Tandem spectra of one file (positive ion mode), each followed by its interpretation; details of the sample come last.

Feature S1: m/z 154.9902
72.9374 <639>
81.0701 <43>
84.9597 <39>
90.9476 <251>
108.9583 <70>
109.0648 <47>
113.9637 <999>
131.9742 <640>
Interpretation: Reads as inorganic or metal-containing ion. Estimated probability 0.80. Retention 173 s.

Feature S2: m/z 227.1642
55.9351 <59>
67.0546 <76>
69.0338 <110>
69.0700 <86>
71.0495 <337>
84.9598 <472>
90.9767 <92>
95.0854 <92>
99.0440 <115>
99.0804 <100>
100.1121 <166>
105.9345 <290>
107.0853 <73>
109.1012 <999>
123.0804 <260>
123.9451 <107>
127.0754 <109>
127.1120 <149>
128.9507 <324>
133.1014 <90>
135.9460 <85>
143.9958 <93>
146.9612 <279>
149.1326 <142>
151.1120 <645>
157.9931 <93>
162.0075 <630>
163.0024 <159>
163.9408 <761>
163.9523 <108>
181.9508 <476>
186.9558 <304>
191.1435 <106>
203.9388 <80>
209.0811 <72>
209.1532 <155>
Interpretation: Ion formula probably C13H23O3+. Some main peaks are unassigned, so the spectrum may be mixed. Retention 175 s.

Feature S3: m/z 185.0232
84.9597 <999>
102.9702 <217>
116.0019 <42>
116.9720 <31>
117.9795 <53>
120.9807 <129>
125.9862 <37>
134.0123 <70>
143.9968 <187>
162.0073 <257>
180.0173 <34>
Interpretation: Likely calcium adduct ion: CaC5H9N2O3+. Estimated probability 0.93. Retention 167 s.

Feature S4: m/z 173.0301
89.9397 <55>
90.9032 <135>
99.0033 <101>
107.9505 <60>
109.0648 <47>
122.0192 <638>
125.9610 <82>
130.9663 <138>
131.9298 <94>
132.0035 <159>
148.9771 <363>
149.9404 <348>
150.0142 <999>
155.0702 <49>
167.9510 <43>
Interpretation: Reads as inorganic or metal-containing ion. Estimated probability 0.80. Retention 174 s.

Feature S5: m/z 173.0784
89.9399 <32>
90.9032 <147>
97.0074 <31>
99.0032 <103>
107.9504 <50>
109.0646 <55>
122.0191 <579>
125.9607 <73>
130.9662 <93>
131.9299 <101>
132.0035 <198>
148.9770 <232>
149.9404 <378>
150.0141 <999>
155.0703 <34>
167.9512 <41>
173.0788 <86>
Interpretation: Ion formula probably C6H14NaO4+. The call may need more than this one scan. Some main peaks are unassigned, so the spectrum may be mixed. Retention 169 s.

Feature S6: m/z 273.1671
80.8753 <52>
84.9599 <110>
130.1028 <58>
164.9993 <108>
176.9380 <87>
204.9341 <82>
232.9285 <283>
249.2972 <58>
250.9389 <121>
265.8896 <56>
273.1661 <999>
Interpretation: Ion formula C12H26NaO5+; adduct and structure open. Another ion of the same compound would help confirm this. Retention 170 s.

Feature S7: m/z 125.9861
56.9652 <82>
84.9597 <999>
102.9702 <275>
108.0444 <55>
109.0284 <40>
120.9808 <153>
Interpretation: Likely calcium adduct ion: CaC3H4NO2+. Estimated probability 0.65. Retention 166 s.

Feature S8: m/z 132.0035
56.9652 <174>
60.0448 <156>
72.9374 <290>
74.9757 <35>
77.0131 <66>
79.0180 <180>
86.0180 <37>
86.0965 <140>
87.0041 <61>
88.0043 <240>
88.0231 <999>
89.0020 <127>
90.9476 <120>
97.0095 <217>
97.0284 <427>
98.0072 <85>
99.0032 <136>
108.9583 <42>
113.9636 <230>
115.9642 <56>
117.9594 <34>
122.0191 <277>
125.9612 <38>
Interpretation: Unassigned. Retention 169 s.

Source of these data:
Organism or sample type: Homo sapiens
Mass spectrometer: Q Exactive
Preparation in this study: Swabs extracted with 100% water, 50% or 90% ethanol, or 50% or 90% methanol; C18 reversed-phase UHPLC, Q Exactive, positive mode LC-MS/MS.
Sample metadata: material: feces; dilution factor: DF100; method: C18 RP-UHPLC Q Exactive positive; dose: 20 mg feces
Project: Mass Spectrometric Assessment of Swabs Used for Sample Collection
Tags: Swab, metabolomics, GNPS, feces
